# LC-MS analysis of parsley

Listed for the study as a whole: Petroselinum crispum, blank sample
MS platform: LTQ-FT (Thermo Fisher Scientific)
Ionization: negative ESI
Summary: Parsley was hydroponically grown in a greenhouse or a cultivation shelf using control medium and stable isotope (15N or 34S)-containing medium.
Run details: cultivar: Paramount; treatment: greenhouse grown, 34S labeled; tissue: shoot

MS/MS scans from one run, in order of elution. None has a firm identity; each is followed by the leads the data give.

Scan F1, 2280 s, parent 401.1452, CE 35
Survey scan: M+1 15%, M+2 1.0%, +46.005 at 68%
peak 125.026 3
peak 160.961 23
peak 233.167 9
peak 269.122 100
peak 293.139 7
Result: The ion is C18H25O10-. This scan alone may not settle the call.

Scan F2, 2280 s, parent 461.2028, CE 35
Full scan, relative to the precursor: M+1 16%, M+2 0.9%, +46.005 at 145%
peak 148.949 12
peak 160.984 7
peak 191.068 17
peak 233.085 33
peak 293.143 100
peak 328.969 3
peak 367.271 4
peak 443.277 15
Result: Best ion formula, uncertain: C21H33O11-. This ion alone may not settle the call.

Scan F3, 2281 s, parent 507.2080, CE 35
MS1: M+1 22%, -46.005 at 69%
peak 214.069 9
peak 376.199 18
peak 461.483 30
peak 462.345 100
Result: The ion is C22H35O13-. This scan alone may not settle the call. Some main peaks are unassigned, so the spectrum may be mixed.

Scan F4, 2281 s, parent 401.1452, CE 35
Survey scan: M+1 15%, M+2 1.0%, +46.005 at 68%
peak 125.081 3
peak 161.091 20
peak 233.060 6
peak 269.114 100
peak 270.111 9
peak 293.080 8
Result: The ion is C18H25O10-. This scan alone may not settle the call. Some main peaks are unassigned, so the spectrum may be mixed.

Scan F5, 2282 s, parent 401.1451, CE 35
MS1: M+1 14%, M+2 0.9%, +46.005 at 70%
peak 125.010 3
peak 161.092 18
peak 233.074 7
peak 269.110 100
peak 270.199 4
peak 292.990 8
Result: The ion is C18H25O10-. This scan alone may not settle the call. Some main peaks are unassigned, so the spectrum may be mixed.

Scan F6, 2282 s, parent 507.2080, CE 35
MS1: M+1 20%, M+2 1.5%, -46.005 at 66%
peak 214.090 10
peak 376.246 28
peak 461.257 6
peak 462.175 100 C20H30O12-•
Result: The ion is C22H35O13-. This scan alone may not settle the call. (p = 0.92)

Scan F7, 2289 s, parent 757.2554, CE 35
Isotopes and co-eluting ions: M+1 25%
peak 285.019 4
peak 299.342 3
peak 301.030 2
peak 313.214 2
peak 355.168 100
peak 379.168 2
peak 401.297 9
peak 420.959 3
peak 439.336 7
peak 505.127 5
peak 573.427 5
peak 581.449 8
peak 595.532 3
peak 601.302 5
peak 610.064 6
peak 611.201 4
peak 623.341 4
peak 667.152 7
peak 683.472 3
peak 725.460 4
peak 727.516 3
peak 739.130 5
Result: Best ion formula, uncertain: C34H45O19-. This scan alone may not settle the call.

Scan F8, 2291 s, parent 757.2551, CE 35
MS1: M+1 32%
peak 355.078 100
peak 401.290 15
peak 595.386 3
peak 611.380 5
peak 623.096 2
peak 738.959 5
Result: Best ion formula, uncertain: C34H45O19-. This scan alone may not settle the call. (p = 0.76)

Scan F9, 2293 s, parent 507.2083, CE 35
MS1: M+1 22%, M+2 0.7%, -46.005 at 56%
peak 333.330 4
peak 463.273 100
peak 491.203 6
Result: Best ion formula, uncertain: C22H35O13-. This scan alone may not settle the call. Some main peaks are unassigned, so the spectrum may be mixed.

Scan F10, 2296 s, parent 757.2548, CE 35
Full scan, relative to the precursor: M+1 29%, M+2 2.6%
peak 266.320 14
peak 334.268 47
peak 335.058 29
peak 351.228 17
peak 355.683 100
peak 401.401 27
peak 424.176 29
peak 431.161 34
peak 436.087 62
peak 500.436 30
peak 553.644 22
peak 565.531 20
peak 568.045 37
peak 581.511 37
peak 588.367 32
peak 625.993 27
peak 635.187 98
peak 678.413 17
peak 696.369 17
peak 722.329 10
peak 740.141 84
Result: Best ion formula, uncertain: C34H45O19-. This scan alone may not settle the call. Some main peaks are unassigned, so the spectrum may be mixed.

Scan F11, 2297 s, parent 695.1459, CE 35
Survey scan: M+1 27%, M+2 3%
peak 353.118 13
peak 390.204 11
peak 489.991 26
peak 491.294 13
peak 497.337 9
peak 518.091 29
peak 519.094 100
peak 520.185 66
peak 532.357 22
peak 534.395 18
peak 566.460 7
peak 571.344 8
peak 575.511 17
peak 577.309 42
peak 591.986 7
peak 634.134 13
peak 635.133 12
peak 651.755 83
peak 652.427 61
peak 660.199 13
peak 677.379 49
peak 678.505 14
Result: Best ion formula, uncertain: C30H31O19-. Some main peaks are unassigned, so the spectrum may be mixed.

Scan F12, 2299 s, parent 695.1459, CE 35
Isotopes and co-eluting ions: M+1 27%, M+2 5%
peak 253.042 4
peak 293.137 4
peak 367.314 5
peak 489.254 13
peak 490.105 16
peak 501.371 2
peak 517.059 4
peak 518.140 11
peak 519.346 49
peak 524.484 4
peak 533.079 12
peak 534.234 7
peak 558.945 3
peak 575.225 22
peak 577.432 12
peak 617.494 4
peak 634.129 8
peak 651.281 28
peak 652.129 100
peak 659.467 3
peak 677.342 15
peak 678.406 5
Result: Best ion formula, uncertain: C30H31O19-. This scan alone may not settle the call. Some main peaks are unassigned, so the spectrum may be mixed.

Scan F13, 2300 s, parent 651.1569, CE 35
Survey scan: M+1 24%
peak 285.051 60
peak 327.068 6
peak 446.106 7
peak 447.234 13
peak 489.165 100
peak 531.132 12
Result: Best ion formula, uncertain: C29H31O17-. This scan alone may not settle the call.

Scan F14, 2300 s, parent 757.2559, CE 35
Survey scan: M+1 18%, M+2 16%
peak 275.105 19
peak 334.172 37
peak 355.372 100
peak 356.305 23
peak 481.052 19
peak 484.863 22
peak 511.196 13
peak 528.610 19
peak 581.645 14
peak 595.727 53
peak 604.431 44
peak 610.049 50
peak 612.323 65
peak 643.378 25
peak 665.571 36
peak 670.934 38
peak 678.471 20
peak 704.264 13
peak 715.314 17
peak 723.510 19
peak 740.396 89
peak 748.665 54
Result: Best ion formula, uncertain: C34H45O19-. This scan alone may not settle the call. Some main peaks are unassigned, so the spectrum may be mixed.

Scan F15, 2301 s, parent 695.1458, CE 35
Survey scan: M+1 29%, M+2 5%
peak 489.185 24
peak 531.192 3
peak 651.087 100 C27H23O19- (loss of C3H8)
Result: Best ion formula, uncertain: C30H31O19-. This scan alone may not settle the call. (p = 0.73).
Candidates for C30H32O19 [M-H]-, with the chance of each: Quercetin 3-(6''-malonylneohesperidoside), CC1OC(OC2C(Oc3c(-c4ccc(O)c(O)c4)oc4cc(O)cc(O)c4c3=O)OC(COC(=O)CC(=O)O)C(O)C2O)C(O)C(O)C1O: 9%; CC1OC(OCC2OC(Oc3c(-c4ccc(O)c(O)c4)oc4cc(O)cc(O)c4c3=O)C(O)C(OC(=O)CC(=O)O)C2O)C(O)C(O)C1O: 3%; other: 88%

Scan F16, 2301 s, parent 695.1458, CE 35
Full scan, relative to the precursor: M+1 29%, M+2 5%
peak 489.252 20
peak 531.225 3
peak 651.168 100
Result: Best ion formula, uncertain: C30H31O19-. This scan alone may not settle the call. Some main peaks are unassigned, so the spectrum may be mixed.

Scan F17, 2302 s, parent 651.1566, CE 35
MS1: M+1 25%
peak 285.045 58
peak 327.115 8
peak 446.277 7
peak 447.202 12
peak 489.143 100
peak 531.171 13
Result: Best ion formula, uncertain: C29H31O17-. This scan alone may not settle the call.

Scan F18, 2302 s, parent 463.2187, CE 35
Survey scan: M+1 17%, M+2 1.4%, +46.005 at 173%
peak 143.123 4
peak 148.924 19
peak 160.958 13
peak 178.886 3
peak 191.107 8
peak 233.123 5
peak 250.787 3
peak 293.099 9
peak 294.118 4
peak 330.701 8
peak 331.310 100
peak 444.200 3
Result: Best ion formula, uncertain: C21H35O11-. This scan alone may not settle the call. Some main peaks are unassigned, so the spectrum may be mixed.

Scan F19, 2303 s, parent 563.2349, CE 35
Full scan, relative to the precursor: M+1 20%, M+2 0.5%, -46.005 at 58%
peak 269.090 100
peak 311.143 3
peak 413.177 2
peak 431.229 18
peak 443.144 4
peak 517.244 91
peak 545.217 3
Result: Best ion formula, uncertain: C25H39O14-. This scan alone may not settle the call.

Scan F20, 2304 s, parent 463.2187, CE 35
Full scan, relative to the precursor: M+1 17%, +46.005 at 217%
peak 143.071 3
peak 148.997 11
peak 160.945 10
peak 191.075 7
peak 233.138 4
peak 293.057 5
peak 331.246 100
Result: Best ion formula, uncertain: C21H35O11-. This scan alone may not settle the call.

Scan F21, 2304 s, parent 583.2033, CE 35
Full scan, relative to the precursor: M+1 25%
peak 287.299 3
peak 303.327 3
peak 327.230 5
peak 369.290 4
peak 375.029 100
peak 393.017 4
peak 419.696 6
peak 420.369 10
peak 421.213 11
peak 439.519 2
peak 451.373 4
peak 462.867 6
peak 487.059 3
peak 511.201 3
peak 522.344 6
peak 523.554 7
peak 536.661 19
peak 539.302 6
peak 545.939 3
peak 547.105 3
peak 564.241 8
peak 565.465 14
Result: Best ion formula, uncertain: C27H35O14-. This scan alone may not settle the call. Some main peaks are unassigned, so the spectrum may be mixed.

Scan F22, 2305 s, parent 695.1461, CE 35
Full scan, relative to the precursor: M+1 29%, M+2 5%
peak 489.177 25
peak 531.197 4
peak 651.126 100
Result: Best ion formula, uncertain: C30H31O19-. This scan alone may not settle the call.
